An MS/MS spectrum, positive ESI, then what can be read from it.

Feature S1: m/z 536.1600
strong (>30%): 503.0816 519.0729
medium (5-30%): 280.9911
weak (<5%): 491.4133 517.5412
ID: Likely siloxane background ion. This scan alone may not settle the call. tR 45.3 min.

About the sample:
Sample origin: Mus musculus
Acquired on: LTQ Orbitrap Velos
Sample metadata: material: lung; time: 4 days; method: lipidomics LC-MS/MS positive mode, LTQ Orbitrap Velos; treatment: mock infection (PBS)
Study: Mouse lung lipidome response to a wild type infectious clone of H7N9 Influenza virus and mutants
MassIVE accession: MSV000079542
